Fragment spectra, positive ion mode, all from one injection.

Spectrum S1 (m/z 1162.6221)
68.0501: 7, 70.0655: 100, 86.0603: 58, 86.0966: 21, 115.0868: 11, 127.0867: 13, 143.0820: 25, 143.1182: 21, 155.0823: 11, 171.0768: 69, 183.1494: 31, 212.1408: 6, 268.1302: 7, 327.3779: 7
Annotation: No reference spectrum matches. No confident formula. By mass alone: 171.0768 C7H11N2O3+, 143.1182 C7H15N2O+, 143.0820 C6H11N2O2+, 127.0867 C6H11N2O+, 115.0868 C5H11N2O+, 86.0966 C5H12N+, 86.0603 C4H8NO+, 70.0655 C4H8N+. Observed at 213 s.

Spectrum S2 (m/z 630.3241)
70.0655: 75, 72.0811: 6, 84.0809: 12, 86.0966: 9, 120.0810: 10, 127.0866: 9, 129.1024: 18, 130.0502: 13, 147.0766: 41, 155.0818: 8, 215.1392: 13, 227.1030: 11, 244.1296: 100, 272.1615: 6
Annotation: Ion C30H44N7O8+, likely [M+H]+ of C30H43N7O8; structure open. Class: Polypeptides. A better scan would help confirm this. Observed at 214 s.
Structure candidates for C30H43N7O8 [M+H]+, most likely first: NCCCCC(NC(=O)C1CCC(=O)N1)C(=O)NC(Cc1ccccc1)C(=O)N1CCCC1C(=O)NC(CCC(N)=O)C(=O)O (in silico): 0.21 | other: 0.79
Peak assignments: m/z 244.1296 C10H18N3O4+ | m/z 227.1030 C10H15N2O4+ | m/z 215.1392 C10H19N2O3+ | m/z 155.0818 C7H11N2O2+ | m/z 147.0766 C5H11N2O3+ | m/z 130.0502 C5H8NO3+ | m/z 129.1024 C6H13N2O+ | m/z 127.0866 C6H11N2O+ | m/z 120.0810 C8H10N+ | m/z 86.0966 C5H12N+ | m/z 84.0809 C5H10N+ | m/z 72.0811 C4H10N+ | m/z 70.0655 C4H8N+

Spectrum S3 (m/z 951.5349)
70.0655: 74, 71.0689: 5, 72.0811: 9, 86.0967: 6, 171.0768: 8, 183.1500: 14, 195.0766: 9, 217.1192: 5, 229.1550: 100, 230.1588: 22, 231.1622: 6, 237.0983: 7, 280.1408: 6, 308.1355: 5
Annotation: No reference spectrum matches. No confident formula. By mass alone: 171.0768 C7H11N2O3+, 86.0967 C5H12N+, 72.0811 C4H10N+, 70.0655 C4H8N+. Observed at 250 s.

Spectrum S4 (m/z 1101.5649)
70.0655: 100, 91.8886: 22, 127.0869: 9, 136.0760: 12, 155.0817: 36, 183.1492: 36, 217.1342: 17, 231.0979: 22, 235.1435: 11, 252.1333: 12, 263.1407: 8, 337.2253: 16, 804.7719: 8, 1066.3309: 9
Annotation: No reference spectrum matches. No confident formula. By mass alone: 155.0817 C7H11N2O2+, 136.0760 C8H10NO+, 127.0869 C6H11N2O+, 70.0655 C4H8N+. Observed at 366 s.

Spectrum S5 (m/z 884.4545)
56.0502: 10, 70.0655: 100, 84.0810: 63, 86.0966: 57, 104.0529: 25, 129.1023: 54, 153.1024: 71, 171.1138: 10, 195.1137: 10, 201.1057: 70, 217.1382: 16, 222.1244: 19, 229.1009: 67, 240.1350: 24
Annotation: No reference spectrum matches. No confident formula. By mass alone: 153.1024 C8H13N2O+, 129.1023 C6H13N2O+, 86.0966 C5H12N+, 84.0810 C5H10N+, 70.0655 C4H8N+. Observed at 293 s.

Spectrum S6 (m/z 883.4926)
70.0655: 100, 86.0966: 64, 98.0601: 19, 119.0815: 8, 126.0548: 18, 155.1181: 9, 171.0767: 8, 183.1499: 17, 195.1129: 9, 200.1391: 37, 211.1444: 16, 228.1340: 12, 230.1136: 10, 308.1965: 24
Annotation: Ion formula probably C39H67N10O13+. Observed at 260 s.
Peak assignments: m/z 308.1965 C16H26N3O3+ | m/z 230.1136 C9H16N3O4+ | m/z 228.1340 C10H18N3O3+ | m/z 211.1444 C11H19N2O2+ | m/z 200.1391 C9H18N3O2+ | m/z 195.1129 C10H15N2O2+ | m/z 183.1499 C10H19N2O+ | m/z 171.0767 C7H11N2O3+ | m/z 155.1181 C8H15N2O+ | m/z 126.0548 C6H8NO2+ | m/z 119.0815 C4H11N2O2+ | m/z 98.0601 C5H8NO+ | m/z 86.0966 C5H12N+ | m/z 70.0655 C4H8N+

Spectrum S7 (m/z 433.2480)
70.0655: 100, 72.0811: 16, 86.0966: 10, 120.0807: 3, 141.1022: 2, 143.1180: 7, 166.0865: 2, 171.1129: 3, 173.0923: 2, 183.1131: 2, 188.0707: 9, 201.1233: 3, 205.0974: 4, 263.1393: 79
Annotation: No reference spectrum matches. Tentative formulas, best first: C27H33N2O3+, score 0.09. By mass alone: 143.1180 C7H15N2O+, 86.0966 C5H12N+, 72.0811 C4H10N+, 70.0655 C4H8N+. Observed at 234 s.

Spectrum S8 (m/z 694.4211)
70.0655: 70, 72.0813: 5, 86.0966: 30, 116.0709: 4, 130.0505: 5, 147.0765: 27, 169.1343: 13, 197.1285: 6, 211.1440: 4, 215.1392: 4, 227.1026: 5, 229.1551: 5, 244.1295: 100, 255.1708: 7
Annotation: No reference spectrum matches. No confident formula. By mass alone: 147.0765 C5H11N2O3+, 86.0966 C5H12N+, 70.0655 C4H8N+. Observed at 368 s.

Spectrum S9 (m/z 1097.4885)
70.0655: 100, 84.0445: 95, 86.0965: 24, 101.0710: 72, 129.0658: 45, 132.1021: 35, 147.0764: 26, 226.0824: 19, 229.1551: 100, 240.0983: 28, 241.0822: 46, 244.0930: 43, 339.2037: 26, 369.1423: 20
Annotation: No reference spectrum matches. No confident formula. By mass alone: 147.0764 C5H11N2O3+, 132.1021 C6H14NO2+, 129.0658 C5H9N2O2+, 101.0710 C4H9N2O+, 86.0965 C5H12N+, 84.0445 C4H6NO+, 70.0655 C4H8N+. Observed at 252 s.

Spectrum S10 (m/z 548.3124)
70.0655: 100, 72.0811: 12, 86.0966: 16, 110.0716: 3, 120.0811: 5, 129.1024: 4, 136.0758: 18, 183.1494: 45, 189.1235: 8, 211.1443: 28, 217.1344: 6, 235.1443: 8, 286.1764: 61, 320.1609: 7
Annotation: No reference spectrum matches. Tentative formulas, best first: C32H42N3O5+, score 0.40. By mass alone: 136.0758 C8H10NO+, 86.0966 C5H12N+, 72.0811 C4H10N+, 70.0655 C4H8N+. Observed at 239 s.

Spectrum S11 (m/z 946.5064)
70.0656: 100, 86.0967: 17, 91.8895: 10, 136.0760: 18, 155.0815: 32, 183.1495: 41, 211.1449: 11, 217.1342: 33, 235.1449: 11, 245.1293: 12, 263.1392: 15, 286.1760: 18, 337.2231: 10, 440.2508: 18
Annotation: Ion C48H68N9O11+, likely [M+H]+ of C48H67N9O11; structure open. Class: Carboxylic acids and derivatives. Observed at 361 s.
Peak assignments: m/z 286.1760 C13H24N3O4+ | m/z 263.1392 C14H19N2O3+ | m/z 245.1293 C14H17N2O2+ | m/z 235.1449 C13H19N2O2+ | m/z 217.1342 C13H17N2O+ | m/z 211.1449 C11H19N2O2+ | m/z 183.1495 C10H19N2O+ | m/z 155.0815 C7H11N2O2+ | m/z 136.0760 C8H10NO+ | m/z 86.0967 C5H12N+ | m/z 70.0656 C4H8N+

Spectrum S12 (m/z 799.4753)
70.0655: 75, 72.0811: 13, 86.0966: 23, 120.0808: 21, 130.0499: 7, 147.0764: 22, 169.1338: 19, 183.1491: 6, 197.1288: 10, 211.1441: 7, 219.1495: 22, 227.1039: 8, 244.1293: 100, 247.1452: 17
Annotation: Ion formula probably C40H63N8O9+. Observed at 346 s.
Peak assignments: m/z 247.1452 C14H19N2O2+ | m/z 244.1293 C10H18N3O4+ | m/z 227.1039 C11H11N6+ | m/z 219.1495 C13H19N2O+ | m/z 211.1441 C11H19N2O2+ | m/z 197.1288 C10H17N2O2+ | m/z 183.1491 C10H19N2O+ | m/z 169.1338 C9H17N2O+ | m/z 147.0764 C5H11N2O3+ | m/z 130.0499 C5H8NO3+ | m/z 120.0808 C8H10N+ | m/z 86.0966 C5H12N+ | m/z 72.0811 C4H10N+ | m/z 70.0655 C4H8N+

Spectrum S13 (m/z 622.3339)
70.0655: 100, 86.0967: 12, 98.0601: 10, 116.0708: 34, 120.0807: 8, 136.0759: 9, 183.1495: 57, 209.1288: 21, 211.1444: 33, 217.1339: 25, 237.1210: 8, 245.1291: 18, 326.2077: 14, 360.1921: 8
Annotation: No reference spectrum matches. Tentative formulas, best first: C31H48N3O10+, score 0.44. By mass alone: 136.0759 C8H10NO+, 120.0807 C8H10N+, 116.0708 C5H10NO2+, 98.0601 C5H8NO+, 86.0967 C5H12N+, 70.0655 C4H8N+. Observed at 332 s.

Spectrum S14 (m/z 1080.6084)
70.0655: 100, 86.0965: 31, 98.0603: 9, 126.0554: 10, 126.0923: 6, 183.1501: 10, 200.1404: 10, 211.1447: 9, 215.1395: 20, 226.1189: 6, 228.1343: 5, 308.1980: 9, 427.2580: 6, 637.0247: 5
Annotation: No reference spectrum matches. No confident formula. By mass alone: 126.0554 C6H8NO2+, 98.0603 C5H8NO+, 86.0965 C5H12N+, 70.0655 C4H8N+. Observed at 322 s.

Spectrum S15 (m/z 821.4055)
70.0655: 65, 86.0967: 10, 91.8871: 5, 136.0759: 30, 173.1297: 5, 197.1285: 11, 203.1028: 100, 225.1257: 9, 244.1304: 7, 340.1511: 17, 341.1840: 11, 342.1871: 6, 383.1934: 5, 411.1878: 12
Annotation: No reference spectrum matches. No confident formula. By mass alone: 136.0759 C8H10NO+, 86.0967 C5H12N+, 70.0655 C4H8N+. Observed at 312 s.

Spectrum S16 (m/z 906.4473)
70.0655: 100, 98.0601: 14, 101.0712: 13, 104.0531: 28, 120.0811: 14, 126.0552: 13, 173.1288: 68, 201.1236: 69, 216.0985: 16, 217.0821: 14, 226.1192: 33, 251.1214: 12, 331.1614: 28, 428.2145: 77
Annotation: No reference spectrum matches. No confident formula. By mass alone: 173.1288 C8H17N2O2+, 126.0552 C6H8NO2+, 120.0811 C8H10N+, 101.0712 C4H9N2O+, 98.0601 C5H8NO+, 70.0655 C4H8N+. Observed at 273 s.

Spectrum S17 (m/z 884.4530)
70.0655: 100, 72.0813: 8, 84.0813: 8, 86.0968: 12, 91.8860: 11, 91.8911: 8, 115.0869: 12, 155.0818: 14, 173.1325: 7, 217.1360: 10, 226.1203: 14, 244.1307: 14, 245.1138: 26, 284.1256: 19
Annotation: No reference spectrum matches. No confident formula. By mass alone: 173.1325 C13H17+, 155.0818 C7H11N2O2+, 115.0869 C5H11N2O+, 86.0968 C5H12N+, 84.0813 C5H10N+, 72.0813 C4H10N+, 70.0655 C4H8N+. Observed at 318 s.

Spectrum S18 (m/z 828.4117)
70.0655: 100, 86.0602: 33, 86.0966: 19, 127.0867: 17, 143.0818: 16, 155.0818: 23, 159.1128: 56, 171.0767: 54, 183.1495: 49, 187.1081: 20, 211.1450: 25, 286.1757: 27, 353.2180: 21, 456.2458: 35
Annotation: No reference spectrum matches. No confident formula. By mass alone: 171.0767 C7H11N2O3+, 159.1128 C7H15N2O2+, 155.0818 C7H11N2O2+, 143.0818 C6H11N2O2+, 127.0867 C6H11N2O+, 86.0966 C5H12N+, 86.0602 C4H8NO+, 70.0655 C4H8N+. Observed at 218 s.

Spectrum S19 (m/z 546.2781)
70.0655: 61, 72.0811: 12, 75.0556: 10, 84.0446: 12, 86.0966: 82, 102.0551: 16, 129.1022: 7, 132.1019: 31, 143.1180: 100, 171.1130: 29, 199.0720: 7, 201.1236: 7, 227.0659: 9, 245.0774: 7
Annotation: Ion C23H40N5O10+, likely [M+H]+ of C23H39N5O10; structure open. Observed at 255 s.
Peak assignments: m/z 245.0774 C9H13N2O6+ | m/z 227.0659 C9H11N2O5+ | m/z 201.1236 C9H17N2O3+ | m/z 199.0720 C8H11N2O4+ | m/z 171.1130 C8H15N2O2+ | m/z 143.1180 C7H15N2O+ | m/z 132.1019 C6H14NO2+ | m/z 129.1022 C6H13N2O+ | m/z 102.0551 C4H8NO2+ | m/z 86.0966 C5H12N+ | m/z 84.0446 C4H6NO+ | m/z 75.0556 C2H7N2O+ | m/z 72.0811 C4H10N+ | m/z 70.0655 C4H8N+

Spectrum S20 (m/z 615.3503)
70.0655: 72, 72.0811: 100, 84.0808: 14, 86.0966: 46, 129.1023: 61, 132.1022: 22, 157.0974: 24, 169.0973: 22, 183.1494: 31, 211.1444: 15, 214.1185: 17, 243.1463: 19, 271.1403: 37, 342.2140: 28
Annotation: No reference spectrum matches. Tentative formulas, best first: C31H47N6O7+, score 0.11. By mass alone: 169.0973 C8H13N2O2+, 157.0974 C7H13N2O2+, 132.1022 C6H14NO2+, 129.1023 C6H13N2O+, 86.0966 C5H12N+, 84.0808 C5H10N+, 72.0811 C4H10N+, 70.0655 C4H8N+. Observed at 256 s.

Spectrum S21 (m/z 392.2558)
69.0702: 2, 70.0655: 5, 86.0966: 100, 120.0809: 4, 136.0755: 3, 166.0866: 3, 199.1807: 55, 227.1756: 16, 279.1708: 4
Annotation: Tentatively Leu-Leu-Phe, CC(C)CC(N)C(=O)NC(CC(C)C)C(=O)NC(Cc1ccccc1)C(=O)O or a related isomer (C21H33N3O4, [M+H]+). Class: Polypeptides. Observed at 298 s.
Structure candidates for C21H33N3O4 [M+H]+, most likely first: Leu-Leu-Phe, CC(C)CC(N)C(=O)NC(CC(C)C)C(=O)NC(Cc1ccccc1)C(=O)O: 0.21 | Ile-Leu-Phe, CCC(C)C(N)C(=O)NC(CC(C)C)C(=O)NC(Cc1ccccc1)C(=O)O: 0.05 | Leu-Ile-Phe, CCC(C)C(NC(=O)C(N)CC(C)C)C(=O)NC(Cc1ccccc1)C(=O)O: 0.05 | Ile-Ile-Phe, CCC(C)C(N)C(=O)NC(C(=O)NC(Cc1ccccc1)C(=O)O)C(C)CC: 0.04 | other: 0.65
Peak assignments: m/z 227.1756 C12H23N2O2+ loss of C9H11NO2 | m/z 199.1807 C11H23N2O+ loss of C10H11NO3 | m/z 120.0809 C8H10N+ | m/z 86.0966 C5H12N+ | m/z 70.0655 C4H8N+

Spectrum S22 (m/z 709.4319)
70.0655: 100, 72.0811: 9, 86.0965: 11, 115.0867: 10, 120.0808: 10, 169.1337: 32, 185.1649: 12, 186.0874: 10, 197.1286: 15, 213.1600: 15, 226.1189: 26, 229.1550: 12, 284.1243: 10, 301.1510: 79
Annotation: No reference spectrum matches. No confident formula. By mass alone: 169.1337 C9H17N2O+, 120.0808 C8H10N+, 115.0867 C5H11N2O+, 86.0965 C5H12N+, 72.0811 C4H10N+, 70.0655 C4H8N+. Observed at 249 s.

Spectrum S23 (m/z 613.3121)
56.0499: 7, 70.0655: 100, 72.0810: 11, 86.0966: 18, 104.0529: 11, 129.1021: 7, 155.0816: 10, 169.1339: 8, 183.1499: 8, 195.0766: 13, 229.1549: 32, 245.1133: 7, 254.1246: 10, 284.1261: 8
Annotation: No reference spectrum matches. Tentative formulas, best first: C33H45N2O9+, score 0.17. By mass alone: 169.1339 C9H17N2O+, 155.0816 C7H11N2O2+, 129.1021 C6H13N2O+, 86.0966 C5H12N+, 72.0810 C4H10N+, 70.0655 C4H8N+, 56.0499 C3H6N+. Observed at 253 s.

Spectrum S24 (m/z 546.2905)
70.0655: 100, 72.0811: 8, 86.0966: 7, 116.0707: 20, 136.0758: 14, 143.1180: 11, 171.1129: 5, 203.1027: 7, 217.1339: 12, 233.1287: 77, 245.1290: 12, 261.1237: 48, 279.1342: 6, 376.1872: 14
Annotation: Tentatively CC(N)C(=O)NC(C(=O)N1CCCC1C(=O)NC(Cc1ccc(O)cc1)C(=O)N1CCCC1C(=O)O)C(C)C or a related isomer (C27H39N5O7, [M+H]+). Class: Polypeptides. Observed at 227 s.
Structure candidates for C27H39N5O7 [M+H]+, most likely first: CC(N)C(=O)NC(C(=O)N1CCCC1C(=O)NC(Cc1ccc(O)cc1)C(=O)N1CCCC1C(=O)O)C(C)C: 0.58 | other: 0.42
Peak assignments: m/z 376.1872 C19H26N3O5+ loss of C8H14N2O2 | m/z 279.1342 C14H19N2O4+ | m/z 261.1237 C14H17N2O3+ | m/z 245.1290 C14H17N2O2+ | m/z 233.1287 C13H17N2O2+ | m/z 217.1339 C13H17N2O+ | m/z 203.1027 C8H15N2O4+ | m/z 171.1129 C8H15N2O2+ | m/z 143.1180 C7H15N2O+ | m/z 136.0758 C8H10NO+ | m/z 116.0707 C5H10NO2+ | m/z 86.0966 C5H12N+ | m/z 72.0811 C4H10N+ | m/z 70.0655 C4H8N+

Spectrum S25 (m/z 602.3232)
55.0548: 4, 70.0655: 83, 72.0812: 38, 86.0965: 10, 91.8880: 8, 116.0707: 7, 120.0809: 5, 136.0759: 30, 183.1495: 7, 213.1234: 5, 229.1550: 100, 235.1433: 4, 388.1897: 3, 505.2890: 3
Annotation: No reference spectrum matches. No confident formula. By mass alone: 136.0759 C8H10NO+, 116.0707 C5H10NO2+, 86.0965 C5H12N+, 72.0812 C4H10N+, 70.0655 C4H8N+. Observed at 380 s.

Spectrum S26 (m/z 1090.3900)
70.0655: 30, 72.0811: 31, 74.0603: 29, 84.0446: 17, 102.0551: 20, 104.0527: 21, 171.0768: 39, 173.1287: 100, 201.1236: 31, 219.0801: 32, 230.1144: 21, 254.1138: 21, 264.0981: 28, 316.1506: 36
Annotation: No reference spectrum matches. No confident formula. By mass alone: 173.1287 C8H17N2O2+, 171.0768 C7H11N2O3+, 102.0551 C4H8NO2+, 84.0446 C4H6NO+, 74.0603 C3H8NO+, 72.0811 C4H10N+, 70.0655 C4H8N+. Observed at 268 s.

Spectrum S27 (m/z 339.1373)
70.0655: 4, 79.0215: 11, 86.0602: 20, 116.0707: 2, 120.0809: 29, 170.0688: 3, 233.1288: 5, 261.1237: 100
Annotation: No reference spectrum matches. Tentative formulas, best first: C16H23N2O4S+, score 0.84. The first would be C16H22N2O4S as [M+H]+. Under C16H23N2O4S+: assigned ions: 261.1237 C14H17N2O3+, 233.1288 C13H17N2O2+, 120.0809 C8H10N+, 86.0602 C4H8NO+, 79.0215 C2H7OS+. Observed at 242 s.

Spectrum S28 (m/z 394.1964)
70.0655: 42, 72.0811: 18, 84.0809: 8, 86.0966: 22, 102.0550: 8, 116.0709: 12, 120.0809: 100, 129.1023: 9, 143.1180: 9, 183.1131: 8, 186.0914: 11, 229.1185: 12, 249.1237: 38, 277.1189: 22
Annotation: Tentatively Glu-Phe-Val, CC(C)C(NC(=O)C(Cc1ccccc1)NC(=O)C(N)CCC(=O)O)C(=O)O or a related isomer (C19H27N3O6, [M+H]+). Observed at 235 s.
Structure candidates for C19H27N3O6 [M+H]+, most likely first: Phe-Glu-Val, CC(C)C(NC(=O)C(CCC(=O)O)NC(=O)C(N)Cc1ccccc1)C(=O)O: 0.24 | Glu-Phe-Val, CC(C)C(NC(=O)C(Cc1ccccc1)NC(=O)C(N)CCC(=O)O)C(=O)O: 0.08 | other: 0.68
Peak assignments: m/z 277.1189 C14H17N2O4+ loss of C5H11NO2 | m/z 249.1237 C13H17N2O3+ loss of C6H11NO3 | m/z 229.1185 C10H17N2O4+ loss of C9H11NO2 | m/z 186.0914 C12H12NO+ | m/z 183.1131 C9H15N2O2+ | m/z 143.1180 C7H15N2O+ | m/z 129.1023 C6H13N2O+ | m/z 120.0809 C8H10N+ | m/z 116.0709 C5H10NO2+ | m/z 102.0550 C4H8NO2+ | m/z 86.0966 C5H12N+ | m/z 84.0809 C5H10N+ | m/z 72.0811 C4H10N+ | m/z 70.0655 C4H8N+

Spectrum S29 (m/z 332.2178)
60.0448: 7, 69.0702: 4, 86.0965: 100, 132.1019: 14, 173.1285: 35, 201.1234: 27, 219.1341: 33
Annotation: Tentatively Leu-Ser-Ile, CCC(C)C(NC(=O)C(CO)NC(=O)C(N)CC(C)C)C(=O)O or a related isomer (C15H29N3O5, [M+H]+). Observed at 225 s.
Structure candidates for C15H29N3O5 [M+H]+, most likely first: Ile-Ser-Ile, CCC(C)C(N)C(=O)NC(CO)C(=O)NC(C(=O)O)C(C)CC: 0.11 | Leu-Ser-Leu, CC(C)CC(N)C(=O)NC(CO)C(=O)NC(CC(C)C)C(=O)O: 0.06 | Ile-Ser-Leu, CCC(C)C(N)C(=O)NC(CO)C(=O)NC(CC(C)C)C(=O)O: 0.04 | Leu-Ser-Ile, CCC(C)C(NC(=O)C(CO)NC(=O)C(N)CC(C)C)C(=O)O: 0.04 | other: 0.75
Peak assignments: m/z 219.1341 C9H19N2O4+ loss of C6H11NO | m/z 201.1234 C9H17N2O3+ loss of C6H13NO2 | m/z 173.1285 C8H17N2O2+ loss of C7H13NO3 | m/z 132.1019 C6H14NO2+ | m/z 86.0965 C5H12N+ | m/z 60.0448 C2H6NO+

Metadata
Species: Bacteroides thetaiotaomicron
Mass spectrometer: Q Exactive
Preparation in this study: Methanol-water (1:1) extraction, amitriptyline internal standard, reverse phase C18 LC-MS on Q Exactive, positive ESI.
Dose: 100 uL
Time: 6 h
Method: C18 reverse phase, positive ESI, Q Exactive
Setting: anaerobic
Treatment: reference chemical mix
Material: culture supernatant
Extract: methanol-water (1:1)
Strain: VPI-5482
Medium: diluted BHI
Dataset: Bacteroides thetaiotaomicron
